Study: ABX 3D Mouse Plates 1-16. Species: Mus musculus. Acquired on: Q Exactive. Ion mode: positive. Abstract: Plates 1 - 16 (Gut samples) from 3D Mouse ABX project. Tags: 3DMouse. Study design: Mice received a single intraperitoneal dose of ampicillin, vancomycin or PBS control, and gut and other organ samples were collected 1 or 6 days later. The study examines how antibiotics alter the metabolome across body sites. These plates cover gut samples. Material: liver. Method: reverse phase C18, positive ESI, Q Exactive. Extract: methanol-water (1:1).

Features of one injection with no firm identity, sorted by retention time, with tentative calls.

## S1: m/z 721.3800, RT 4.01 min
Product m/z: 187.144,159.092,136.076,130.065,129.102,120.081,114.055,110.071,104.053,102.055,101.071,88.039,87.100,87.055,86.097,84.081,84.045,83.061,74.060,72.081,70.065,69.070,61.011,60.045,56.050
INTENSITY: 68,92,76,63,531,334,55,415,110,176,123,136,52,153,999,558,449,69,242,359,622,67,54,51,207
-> Small ions: 159.092 C10H11N2+, 136.076 C8H10NO+, 130.065 C9H8N+, 129.102 C6H13N2O+, 120.081 C8H10N+, 114.055 C5H8NO2+, 110.071 C5H8N3+, 102.055 C4H8NO2+, 101.071 C4H9N2O+, 88.039 C3H6NO2+, 87.055 C3H7N2O+, 86.097 C5H12N+, 84.081 C5H10N+, 84.045 C4H6NO+, 83.061 C4H7N2+, 74.060 C3H8NO+, 72.081 C4H10N+, 70.065 C4H8N+, 69.070 C5H9+, 60.045 C2H6NO+, 56.050 C3H6N+. Often a marker: 120.081 (phenylalanine immonium), 110.071 (histidine immonium), 86.097 (leucine or isoleucine immonium); isomers are possible. Formula: undetermined. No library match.

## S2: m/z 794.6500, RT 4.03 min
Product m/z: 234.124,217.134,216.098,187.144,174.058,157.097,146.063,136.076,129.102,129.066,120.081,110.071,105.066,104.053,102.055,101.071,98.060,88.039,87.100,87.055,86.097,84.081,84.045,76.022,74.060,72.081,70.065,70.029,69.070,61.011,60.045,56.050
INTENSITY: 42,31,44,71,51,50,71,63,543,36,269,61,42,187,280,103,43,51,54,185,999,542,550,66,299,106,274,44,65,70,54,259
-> Small ions: 157.097 C7H13N2O2+, 136.076 C8H10NO+, 129.102 C6H13N2O+, 120.081 C8H10N+, 110.071 C5H8N3+, 102.055 C4H8NO2+, 101.071 C4H9N2O+, 88.039 C3H6NO2+, 87.055 C3H7N2O+, 86.097 C5H12N+, 84.081 C5H10N+, 84.045 C4H6NO+, 74.060 C3H8NO+, 72.081 C4H10N+, 70.065 C4H8N+, 69.070 C5H9+, 60.045 C2H6NO+, 56.050 C3H6N+. Often a marker: 120.081 (phenylalanine immonium), 86.097 (leucine or isoleucine immonium), 84.081 (lysine or pipecolate immonium); isomers are possible. Formula: undetermined. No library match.

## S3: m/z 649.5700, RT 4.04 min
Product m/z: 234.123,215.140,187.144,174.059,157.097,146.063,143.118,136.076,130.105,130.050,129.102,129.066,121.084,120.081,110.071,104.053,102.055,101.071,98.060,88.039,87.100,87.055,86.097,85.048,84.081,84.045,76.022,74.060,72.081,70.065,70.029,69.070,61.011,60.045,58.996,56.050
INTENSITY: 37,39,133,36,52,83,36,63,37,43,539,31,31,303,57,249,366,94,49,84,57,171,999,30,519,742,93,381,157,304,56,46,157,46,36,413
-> Tentative formulas, best first: C40H77N2O2S+ 0.85. Assuming C40H77N2O2S+: main product ions: 187.144 C9H19N2O2+, 157.097 C7H13N2O2+, 146.063 C6H12NOS+, 136.076 C8H10NO+, 129.102 C6H13N2O+, 120.081 C8H10N+, 104.053 C4H10NS+, 102.055 C4H8NO2+, 101.071 C4H9N2O+, 98.060 C5H8NO+, 88.039 C3H6NO2+, 87.055 C3H7N2O+, 86.097 C5H12N+, 84.081 C5H10N+, 84.045 C4H6NO+, 76.022 C2H6NS+, 74.060 C3H8NO+, 72.081 C4H10N+, 70.065 C4H8N+, 70.029 C3H4NO+, 69.070 C5H9+, 61.011 C2H5S+, 60.045 C2H6NO+, 56.050 C3H6N+. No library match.

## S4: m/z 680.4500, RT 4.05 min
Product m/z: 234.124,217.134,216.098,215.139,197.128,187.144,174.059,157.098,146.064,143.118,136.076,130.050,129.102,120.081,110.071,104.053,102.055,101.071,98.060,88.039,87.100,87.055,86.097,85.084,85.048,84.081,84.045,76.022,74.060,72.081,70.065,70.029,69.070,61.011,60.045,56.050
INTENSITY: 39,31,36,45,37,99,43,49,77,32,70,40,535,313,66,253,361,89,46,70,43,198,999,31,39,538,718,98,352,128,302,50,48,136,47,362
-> Small ions: 136.076 C8H10NO+, 129.102 C6H13N2O+, 120.081 C8H10N+, 110.071 C5H8N3+, 102.055 C4H8NO2+, 101.071 C4H9N2O+, 88.039 C3H6NO2+, 87.055 C3H7N2O+, 86.097 C5H12N+, 84.081 C5H10N+, 84.045 C4H6NO+, 74.060 C3H8NO+, 72.081 C4H10N+, 70.065 C4H8N+, 70.029 C3H4NO+, 56.050 C3H6N+. Often a marker: 120.081 (phenylalanine immonium), 86.097 (leucine or isoleucine immonium), 84.081 (lysine or pipecolate immonium); isomers are possible. Formula: undetermined. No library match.

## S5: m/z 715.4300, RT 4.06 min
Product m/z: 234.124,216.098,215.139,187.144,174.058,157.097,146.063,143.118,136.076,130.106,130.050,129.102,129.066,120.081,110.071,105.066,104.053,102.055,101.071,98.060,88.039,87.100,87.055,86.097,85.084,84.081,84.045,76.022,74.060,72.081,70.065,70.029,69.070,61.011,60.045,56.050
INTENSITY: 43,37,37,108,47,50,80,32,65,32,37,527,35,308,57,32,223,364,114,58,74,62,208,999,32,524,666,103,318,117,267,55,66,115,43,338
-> Small ions: 157.097 C7H13N2O2+, 136.076 C8H10NO+, 129.102 C6H13N2O+, 120.081 C8H10N+, 110.071 C5H8N3+, 102.055 C4H8NO2+, 101.071 C4H9N2O+, 98.060 C5H8NO+, 88.039 C3H6NO2+, 87.055 C3H7N2O+, 86.097 C5H12N+, 84.081 C5H10N+, 84.045 C4H6NO+, 74.060 C3H8NO+, 72.081 C4H10N+, 70.065 C4H8N+, 70.029 C3H4NO+, 69.070 C5H9+, 56.050 C3H6N+. Often a marker: 120.081 (phenylalanine immonium), 86.097 (leucine or isoleucine immonium), 84.081 (lysine or pipecolate immonium); isomers are possible. Formula: undetermined. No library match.

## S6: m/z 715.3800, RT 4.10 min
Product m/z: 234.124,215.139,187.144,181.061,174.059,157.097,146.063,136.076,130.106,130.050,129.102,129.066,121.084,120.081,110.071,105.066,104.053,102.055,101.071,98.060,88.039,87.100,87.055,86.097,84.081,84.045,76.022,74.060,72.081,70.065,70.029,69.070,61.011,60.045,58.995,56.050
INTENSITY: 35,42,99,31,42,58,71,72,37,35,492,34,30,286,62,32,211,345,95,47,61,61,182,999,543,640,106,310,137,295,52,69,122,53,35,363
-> Small ions: 157.097 C7H13N2O2+, 136.076 C8H10NO+, 129.102 C6H13N2O+, 120.081 C8H10N+, 110.071 C5H8N3+, 102.055 C4H8NO2+, 101.071 C4H9N2O+, 88.039 C3H6NO2+, 87.055 C3H7N2O+, 86.097 C5H12N+, 84.081 C5H10N+, 84.045 C4H6NO+, 74.060 C3H8NO+, 72.081 C4H10N+, 70.065 C4H8N+, 70.029 C3H4NO+, 69.070 C5H9+, 60.045 C2H6NO+, 56.050 C3H6N+. Often a marker: 120.081 (phenylalanine immonium), 86.097 (leucine or isoleucine immonium), 84.081 (lysine or pipecolate immonium); isomers are possible. Formula: undetermined. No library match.

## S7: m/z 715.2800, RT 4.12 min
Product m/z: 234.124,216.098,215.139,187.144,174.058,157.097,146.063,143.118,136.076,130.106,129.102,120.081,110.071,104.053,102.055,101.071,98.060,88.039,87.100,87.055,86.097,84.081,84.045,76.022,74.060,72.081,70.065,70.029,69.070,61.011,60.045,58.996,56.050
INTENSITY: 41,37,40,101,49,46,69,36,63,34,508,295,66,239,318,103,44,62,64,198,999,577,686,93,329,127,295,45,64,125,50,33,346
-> Small ions: 136.076 C8H10NO+, 129.102 C6H13N2O+, 120.081 C8H10N+, 110.071 C5H8N3+, 102.055 C4H8NO2+, 101.071 C4H9N2O+, 88.039 C3H6NO2+, 87.055 C3H7N2O+, 86.097 C5H12N+, 84.081 C5H10N+, 84.045 C4H6NO+, 74.060 C3H8NO+, 72.081 C4H10N+, 70.065 C4H8N+, 69.070 C5H9+, 60.045 C2H6NO+, 56.050 C3H6N+. Often a marker: 120.081 (phenylalanine immonium), 86.097 (leucine or isoleucine immonium), 84.081 (lysine or pipecolate immonium); isomers are possible. Formula: undetermined. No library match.

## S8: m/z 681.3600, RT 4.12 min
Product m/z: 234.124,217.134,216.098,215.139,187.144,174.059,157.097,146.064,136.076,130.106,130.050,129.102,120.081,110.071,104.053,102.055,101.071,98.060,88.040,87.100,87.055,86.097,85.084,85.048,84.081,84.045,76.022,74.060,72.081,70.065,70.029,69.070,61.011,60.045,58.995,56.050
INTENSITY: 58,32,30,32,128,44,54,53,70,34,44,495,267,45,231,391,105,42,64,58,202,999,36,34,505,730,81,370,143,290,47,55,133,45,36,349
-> Small ions: 157.097 C7H13N2O2+, 136.076 C8H10NO+, 129.102 C6H13N2O+, 120.081 C8H10N+, 102.055 C4H8NO2+, 101.071 C4H9N2O+, 88.040 C3H6NO2+, 87.055 C3H7N2O+, 86.097 C5H12N+, 84.081 C5H10N+, 84.045 C4H6NO+, 74.060 C3H8NO+, 72.081 C4H10N+, 70.065 C4H8N+, 69.070 C5H9+, 56.050 C3H6N+. Often a marker: 120.081 (phenylalanine immonium), 86.097 (leucine or isoleucine immonium), 84.081 (lysine or pipecolate immonium); isomers are possible. Formula: undetermined. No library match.
